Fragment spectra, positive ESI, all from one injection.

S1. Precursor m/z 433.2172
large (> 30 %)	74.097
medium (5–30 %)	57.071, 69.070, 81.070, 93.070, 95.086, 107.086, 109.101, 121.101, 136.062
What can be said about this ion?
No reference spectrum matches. Candidate ion formulas, none certain: C19H33N2O9+ 0.16. By mass alone: 109.101 C8H13+, 107.086 C8H11+, 95.086 C7H11+, 93.070 C7H9+, 81.070 C6H9+, 74.097 C4H12N+. Retention time: 577 s.

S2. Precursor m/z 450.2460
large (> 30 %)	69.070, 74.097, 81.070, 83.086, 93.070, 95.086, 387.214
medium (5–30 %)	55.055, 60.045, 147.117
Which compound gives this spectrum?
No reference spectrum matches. No confident formula. By mass alone: 95.086 C7H11+, 93.070 C7H9+, 83.086 C6H11+, 81.070 C6H9+. Retention time: 571 s.

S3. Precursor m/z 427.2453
large (> 30 %)	427.245 [precursor]
medium (5–30 %)	60.045, 69.070 [C5H9+], 74.097, 81.070 [C6H9+], 95.086 [C7H11+], 107.086 [C8H11+], 109.101 [C8H13+], 136.062, 141.016 [C4H6NaO4+]
Best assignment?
Likely formula C24H36O5 ([M+Na]+, ion C24H36NaO5+). Another ion of the same compound would help confirm this. Confidence 0.82. Retention time: 572 s.

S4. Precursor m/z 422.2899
large (> 30 %)	60.045 [C2H6NO+], 69.070 [C5H9+], 74.097 [C4H12N+], 81.070 [C6H9+], 95.086 [C7H11+], 109.101 [C8H13+], 123.117, 136.062, 173.132, 269.226 [C20H29+]
What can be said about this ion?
Tentative composition C24H40NO5+. Class: Prenol lipids. Confidence 0.79. Retention time: 572 s.

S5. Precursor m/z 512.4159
large (> 30 %)	89.060 [C4H9O2+], 133.086
medium (5–30 %)	74.097, 177.112 [C8H17O4+], 327.201 [C14H31O8+]
small (≤ 5 %)	57.071 [C4H9+], 81.070 [C6H9+], 93.070 [C7H9+], 95.086 [C7H11+], 107.086 [C8H11+]
Which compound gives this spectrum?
The ion is C26H58NO8+. Class: Organooxygen compounds. A better scan would help confirm this. Confidence 0.93. Retention time: 572 s.

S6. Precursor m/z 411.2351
large (> 30 %)	69.071 [C5H9+], 81.070 [C6H9+], 83.086 [C6H11+], 95.086 [C7H11+], 109.101 [C8H13+]
medium (5–30 %)	55.055 [C4H7+], 67.055 [C5H7+], 93.070 [C7H9+], 107.086 [C8H11+], 121.101
What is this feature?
Tentative composition C20H36NaO7+. The call may need more than this one scan. Confidence 0.58. Retention time: 576 s.

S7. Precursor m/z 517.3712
large (> 30 %)	517.371 [precursor]
medium (5–30 %)	74.097, 81.070 [C6H9+], 95.086 [C7H11+]
small (≤ 5 %)	93.070 [C7H9+], 107.086 [C8H11+], 109.101 [C8H13+], 121.101, 133.101, 136.062
Best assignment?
Likely formula C26H54O8 ([M+Na]+, ion C26H54NaO8+). Class: Organooxygen compounds. Another ion of the same compound would help confirm this. Confidence 0.82. Retention time: 578 s.

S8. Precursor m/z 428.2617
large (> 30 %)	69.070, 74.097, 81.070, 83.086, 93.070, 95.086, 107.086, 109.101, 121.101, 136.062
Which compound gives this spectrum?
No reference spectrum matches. No confident formula. By mass alone: 109.101 C8H13+, 107.086 C8H11+, 95.086 C7H11+, 93.070 C7H9+, 83.086 C6H11+, 81.070 C6H9+, 74.097 C4H12N+. Retention time: 577 s.

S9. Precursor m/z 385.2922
large (> 30 %)	385.293 [precursor]
medium (5–30 %)	74.097, 81.070 [C6H9+], 93.070 [C7H9+], 95.086 [C7H11+], 107.086 [C8H11+], 109.102 [C8H13+], 121.101, 133.101, 147.117
Which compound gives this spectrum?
Tentatively 3,6,9,12-Tetraoxatetracosan-1-ol, CCCCCCCCCCCCOCCOCCOCCOCCO or a related isomer (C20H42O5, [M+Na]+). Another ion of the same compound would help confirm this. Confidence 0.56. Retention time: 577 s.

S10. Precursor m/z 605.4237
large (> 30 %)	74.097, 81.070 [C6H9+], 93.070 [C7H9+], 95.086 [C7H11+], 107.086 [C8H11+], 109.101 [C8H13+], 133.101, 135.117, 136.062, 605.427 [precursor]
Which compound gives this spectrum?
The ion is C30H62NaO10+. Another ion of the same compound would help confirm this. Confidence 0.98. Retention time: 575 s.

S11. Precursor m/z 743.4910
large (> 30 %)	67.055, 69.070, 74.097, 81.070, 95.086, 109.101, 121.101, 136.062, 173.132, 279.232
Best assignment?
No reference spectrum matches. No confident formula. By mass alone: 109.101 C8H13+, 95.086 C7H11+, 81.070 C6H9+, 74.097 C4H12N+. Retention time: 575 s.

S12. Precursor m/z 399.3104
large (> 30 %)	57.071 [C4H9+], 69.070 [C5H9+], 74.097, 81.070 [C6H9+], 83.086 [C6H11+], 95.086 [C7H11+], 109.102 [C8H13+], 121.101, 136.062, 187.112 [C13H15O+]
What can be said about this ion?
Tentative composition C23H43O5+. Another ion of the same compound would help confirm this. Confidence 0.88. Retention time: 571 s.

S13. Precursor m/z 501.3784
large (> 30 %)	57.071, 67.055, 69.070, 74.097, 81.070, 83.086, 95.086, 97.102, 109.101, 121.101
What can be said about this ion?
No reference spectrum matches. No confident formula. By mass alone: 109.101 C8H13+, 97.102 C7H13+, 95.086 C7H11+, 83.086 C6H11+, 81.070 C6H9+. Retention time: 574 s.

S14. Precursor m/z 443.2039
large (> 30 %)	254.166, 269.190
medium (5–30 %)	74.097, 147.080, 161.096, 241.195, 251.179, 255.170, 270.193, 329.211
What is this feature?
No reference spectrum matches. No confident formula. By mass alone: 161.096 C11H13O+, 74.097 C4H12N+. Retention time: 575 s.

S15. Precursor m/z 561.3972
large (> 30 %)	74.097, 136.062, 561.401 [precursor]
medium (5–30 %)	69.071 [C5H9+], 81.070 [C6H9+], 93.070 [C7H9+], 95.086 [C7H11+], 107.086 [C8H11+], 121.101, 133.101
Which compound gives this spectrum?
Tentative composition C28H58NaO9+. Another ion of the same compound would help confirm this. Confidence 0.80. Retention time: 577 s.

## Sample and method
Source given for the study: environmental samples
Instrument: Q Exactive HF
Preparation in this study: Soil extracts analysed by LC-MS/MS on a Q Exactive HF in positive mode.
Sample: material: forest soil; setting: forest; method: positive mode LC-MS/MS, Q Exactive HF
Title: Tuebingen Forest Soil Meta-Metabolome
MassIVE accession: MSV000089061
